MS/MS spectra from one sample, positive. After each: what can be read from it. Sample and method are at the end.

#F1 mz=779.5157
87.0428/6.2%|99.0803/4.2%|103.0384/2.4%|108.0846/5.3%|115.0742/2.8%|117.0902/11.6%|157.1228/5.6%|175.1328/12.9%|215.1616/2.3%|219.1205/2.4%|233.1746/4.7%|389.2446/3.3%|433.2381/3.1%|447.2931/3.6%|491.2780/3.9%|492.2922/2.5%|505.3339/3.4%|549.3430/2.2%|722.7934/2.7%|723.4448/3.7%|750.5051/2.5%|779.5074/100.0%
Low-mass fragments fit 157.1228 C9H17O2+, 103.0384 C4H7O3+, 99.0803 C6H11O+. Retention 531 s.

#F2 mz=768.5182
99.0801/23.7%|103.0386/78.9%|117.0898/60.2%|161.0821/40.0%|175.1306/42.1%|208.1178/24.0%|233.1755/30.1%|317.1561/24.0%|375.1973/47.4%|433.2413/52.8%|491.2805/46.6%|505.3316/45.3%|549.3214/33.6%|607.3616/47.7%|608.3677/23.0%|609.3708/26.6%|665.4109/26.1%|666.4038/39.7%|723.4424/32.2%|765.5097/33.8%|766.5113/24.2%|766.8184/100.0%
Low-mass fragments fit 103.0386 C4H7O3+. Retention 532 s.

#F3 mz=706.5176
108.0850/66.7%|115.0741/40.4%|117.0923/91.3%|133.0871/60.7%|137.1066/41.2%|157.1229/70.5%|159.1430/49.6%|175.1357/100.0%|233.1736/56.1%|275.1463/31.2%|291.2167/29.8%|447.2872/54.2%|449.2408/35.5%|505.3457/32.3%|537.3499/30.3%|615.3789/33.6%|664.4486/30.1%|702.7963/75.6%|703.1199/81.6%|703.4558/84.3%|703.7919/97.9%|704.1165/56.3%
Low-mass fragments fit 137.1066 C8H13N2+. Retention 545 s.

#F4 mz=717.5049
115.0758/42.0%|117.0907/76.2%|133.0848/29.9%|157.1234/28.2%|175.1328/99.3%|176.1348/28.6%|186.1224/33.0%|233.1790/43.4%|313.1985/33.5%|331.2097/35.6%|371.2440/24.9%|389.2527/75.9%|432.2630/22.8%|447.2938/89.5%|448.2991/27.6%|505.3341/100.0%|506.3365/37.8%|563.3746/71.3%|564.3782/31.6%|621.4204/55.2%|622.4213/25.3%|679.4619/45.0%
Low-mass fragments fit 115.0758 C6H11O2+. Retention 546 s.

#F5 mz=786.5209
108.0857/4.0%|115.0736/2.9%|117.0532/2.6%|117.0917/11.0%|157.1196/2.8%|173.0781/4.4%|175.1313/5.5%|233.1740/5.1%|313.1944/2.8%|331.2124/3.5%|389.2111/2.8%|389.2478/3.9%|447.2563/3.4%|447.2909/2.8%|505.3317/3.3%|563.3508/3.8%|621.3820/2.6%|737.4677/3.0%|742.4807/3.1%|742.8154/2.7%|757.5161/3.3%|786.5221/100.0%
Unassigned. Retention 547 s.

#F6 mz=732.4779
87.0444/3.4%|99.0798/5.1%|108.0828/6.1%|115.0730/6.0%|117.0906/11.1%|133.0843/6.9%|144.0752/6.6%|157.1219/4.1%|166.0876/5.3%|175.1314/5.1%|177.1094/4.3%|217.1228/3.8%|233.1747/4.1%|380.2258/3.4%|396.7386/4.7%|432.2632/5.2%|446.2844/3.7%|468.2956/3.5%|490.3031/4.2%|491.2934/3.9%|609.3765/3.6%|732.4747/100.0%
Low-mass fragments fit 157.1219 C9H17O2+, 87.0444 C4H7O2+. Retention 559 s.

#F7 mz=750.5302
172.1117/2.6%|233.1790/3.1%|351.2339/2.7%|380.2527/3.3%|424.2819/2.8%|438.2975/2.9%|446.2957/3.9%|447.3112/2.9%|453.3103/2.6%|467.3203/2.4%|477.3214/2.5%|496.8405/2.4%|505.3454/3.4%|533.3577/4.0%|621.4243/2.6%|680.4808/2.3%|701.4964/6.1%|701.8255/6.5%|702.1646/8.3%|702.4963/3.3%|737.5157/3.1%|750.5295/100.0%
Low-mass fragments fit 172.1117 C12H14N+. Retention 655 s.

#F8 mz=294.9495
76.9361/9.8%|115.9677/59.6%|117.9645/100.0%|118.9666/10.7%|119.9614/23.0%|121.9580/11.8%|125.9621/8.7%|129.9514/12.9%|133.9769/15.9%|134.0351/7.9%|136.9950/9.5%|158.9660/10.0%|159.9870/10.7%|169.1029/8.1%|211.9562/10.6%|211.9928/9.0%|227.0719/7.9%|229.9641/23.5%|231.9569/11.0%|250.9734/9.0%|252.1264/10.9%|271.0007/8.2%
Likely inorganic or metal-containing ion. Retention 695 s.

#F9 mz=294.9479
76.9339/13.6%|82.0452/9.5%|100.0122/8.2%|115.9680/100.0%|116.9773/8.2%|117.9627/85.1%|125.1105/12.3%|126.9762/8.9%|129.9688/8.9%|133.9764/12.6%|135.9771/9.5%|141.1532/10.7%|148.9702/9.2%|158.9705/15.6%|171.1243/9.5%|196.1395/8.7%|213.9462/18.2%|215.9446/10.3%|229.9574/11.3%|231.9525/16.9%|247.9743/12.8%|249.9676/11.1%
Likely inorganic or metal-containing ion. Retention 702 s.

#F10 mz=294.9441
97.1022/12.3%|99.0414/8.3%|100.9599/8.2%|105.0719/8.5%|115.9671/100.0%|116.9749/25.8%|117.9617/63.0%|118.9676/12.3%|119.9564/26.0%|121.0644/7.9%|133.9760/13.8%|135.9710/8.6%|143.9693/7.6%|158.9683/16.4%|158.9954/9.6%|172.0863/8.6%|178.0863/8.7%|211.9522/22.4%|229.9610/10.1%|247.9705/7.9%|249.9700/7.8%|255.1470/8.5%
Likely inorganic or metal-containing ion. Retention 733 s.

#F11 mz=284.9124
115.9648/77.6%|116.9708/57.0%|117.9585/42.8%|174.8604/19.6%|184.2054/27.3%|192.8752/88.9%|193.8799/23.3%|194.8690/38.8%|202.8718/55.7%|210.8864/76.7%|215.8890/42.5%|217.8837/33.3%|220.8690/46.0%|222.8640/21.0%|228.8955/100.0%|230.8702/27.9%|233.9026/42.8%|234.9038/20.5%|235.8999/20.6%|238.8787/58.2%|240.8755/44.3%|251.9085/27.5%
Likely inorganic or metal-containing ion. Retention 825 s.

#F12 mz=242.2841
52.9800/6.6%|55.9255/5.3%|76.8898/5.1%|100.0789/6.1%|100.1121/21.6% [C6H14N+ (loss of C10H22)]|112.1314/5.5%|119.0601/5.6%|128.0592/8.4%|128.1413/11.4%|129.1481/5.4%|130.1578/14.3% [C8H20N+ (loss of C8H16)]|134.0695/6.1%|142.1592/100.0% [C9H20N+ (loss of C7H16)]|143.1604/17.4%|163.0663/5.4%|184.2064/30.0% [C12H26N+ (loss of C4H10)]|185.2138/9.5%|186.2219/46.6% [C12H28N+ (loss of C4H8)]|187.2362/5.6%|199.2250/6.8%|228.8919/6.0%|242.2842/98.9% [C16H36N+ (precursor)]
Ion formula C16H36N+; adduct and structure open. Likely class: Organonitrogen compounds. This scan alone may not settle the call. Retention 839 s.

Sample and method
Organism or sample type: Mus musculus
Instrument: maXis
Treatment: drinking water only (control)
Time: day after treatment: d12
Material: feces
Treatment stage: Post-treatment
Method: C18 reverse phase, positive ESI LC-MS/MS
Keywords: Metabolomics
